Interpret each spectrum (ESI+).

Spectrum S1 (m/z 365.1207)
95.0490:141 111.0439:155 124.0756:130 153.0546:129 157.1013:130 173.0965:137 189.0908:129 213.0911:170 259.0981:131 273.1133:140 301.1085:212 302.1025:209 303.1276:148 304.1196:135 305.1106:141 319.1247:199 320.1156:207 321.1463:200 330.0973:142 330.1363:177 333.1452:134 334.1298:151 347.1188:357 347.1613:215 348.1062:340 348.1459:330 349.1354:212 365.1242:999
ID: Likely metal adduct ion. (p = 0.52). Retention time: 3.3 min.

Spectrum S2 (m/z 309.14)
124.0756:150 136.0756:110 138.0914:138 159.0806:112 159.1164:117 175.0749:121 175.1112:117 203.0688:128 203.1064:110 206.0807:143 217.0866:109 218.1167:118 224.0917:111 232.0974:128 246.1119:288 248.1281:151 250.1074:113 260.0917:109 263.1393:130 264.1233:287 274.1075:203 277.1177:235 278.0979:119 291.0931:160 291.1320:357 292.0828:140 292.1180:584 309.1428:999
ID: Formula: undetermined. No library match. Retention time: 3.3 min.

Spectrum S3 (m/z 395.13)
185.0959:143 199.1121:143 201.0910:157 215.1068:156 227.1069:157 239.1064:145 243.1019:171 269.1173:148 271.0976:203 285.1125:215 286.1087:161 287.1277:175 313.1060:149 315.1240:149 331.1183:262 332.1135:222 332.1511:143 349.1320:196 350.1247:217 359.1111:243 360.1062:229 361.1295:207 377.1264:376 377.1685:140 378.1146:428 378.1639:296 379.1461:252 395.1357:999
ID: Likely metal adduct ion. (p = 0.71). Retention time: 3.3 min.

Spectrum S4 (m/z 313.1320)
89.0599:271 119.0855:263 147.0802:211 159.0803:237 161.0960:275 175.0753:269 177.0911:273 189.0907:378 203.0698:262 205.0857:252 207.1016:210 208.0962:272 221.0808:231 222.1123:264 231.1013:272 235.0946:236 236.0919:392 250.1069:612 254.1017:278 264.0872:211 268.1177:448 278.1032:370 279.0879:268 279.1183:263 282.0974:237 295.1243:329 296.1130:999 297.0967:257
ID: Likely calcium adduct ion: CaC12H23N3O4+. (p = 0.58). Retention time: 3.3 min.

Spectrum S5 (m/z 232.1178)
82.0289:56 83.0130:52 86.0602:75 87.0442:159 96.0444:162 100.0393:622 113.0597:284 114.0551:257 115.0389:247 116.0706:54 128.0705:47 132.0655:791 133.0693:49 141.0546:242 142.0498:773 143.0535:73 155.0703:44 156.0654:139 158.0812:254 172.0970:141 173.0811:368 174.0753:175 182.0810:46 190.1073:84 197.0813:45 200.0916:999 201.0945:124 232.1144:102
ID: By mass alone: 142.0498 C6H8NO3+, 132.0655 C5H10NO3+, 116.0706 C5H10NO2+, 115.0389 C5H7O3+, 114.0551 C5H8NO2+, 100.0393 C4H6NO2+, 87.0442 C4H7O2+, 86.0602 C4H8NO+, 83.0130 C4H3O2+, 82.0289 C4H4NO+. Formula: undetermined. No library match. Retention time: 3.3 min.

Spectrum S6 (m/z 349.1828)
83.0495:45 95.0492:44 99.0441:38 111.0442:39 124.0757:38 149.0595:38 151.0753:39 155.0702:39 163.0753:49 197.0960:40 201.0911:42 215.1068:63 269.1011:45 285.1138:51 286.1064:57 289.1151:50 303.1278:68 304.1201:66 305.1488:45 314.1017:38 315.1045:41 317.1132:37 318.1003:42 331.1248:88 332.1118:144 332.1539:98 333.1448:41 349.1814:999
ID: Formula: undetermined. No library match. Retention time: 3.3 min.

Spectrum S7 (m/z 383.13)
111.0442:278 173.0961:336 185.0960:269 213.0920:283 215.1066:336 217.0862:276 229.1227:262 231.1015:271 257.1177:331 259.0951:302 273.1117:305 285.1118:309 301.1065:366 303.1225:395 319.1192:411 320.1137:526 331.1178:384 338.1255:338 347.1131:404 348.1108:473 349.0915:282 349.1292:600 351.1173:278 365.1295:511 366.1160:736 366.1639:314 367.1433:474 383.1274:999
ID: Likely calcium adduct ion: CaC16H27N2O4S+. (p = 0.70). Retention time: 3.3 min.

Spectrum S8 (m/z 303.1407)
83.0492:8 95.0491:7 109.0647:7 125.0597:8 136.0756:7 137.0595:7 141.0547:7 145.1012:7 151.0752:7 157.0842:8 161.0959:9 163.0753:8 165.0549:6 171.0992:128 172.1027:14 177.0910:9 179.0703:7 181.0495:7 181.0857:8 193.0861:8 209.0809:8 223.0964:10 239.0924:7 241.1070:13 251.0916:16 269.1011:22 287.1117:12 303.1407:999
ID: By mass alone: 145.1012 C11H13+. Formula: undetermined. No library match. Retention time: 3.3 min.

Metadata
Source given for the study: environmental samples
Mass spectrometer: Q Exactive
Preparation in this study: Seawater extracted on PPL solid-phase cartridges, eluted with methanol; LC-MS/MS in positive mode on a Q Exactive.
Material: seawater dissolved organic matter
Method: positive mode
Extract: PPL solid-phase extraction
Data set: Marine DOM Hawaii K-Bay Survey
Keywords: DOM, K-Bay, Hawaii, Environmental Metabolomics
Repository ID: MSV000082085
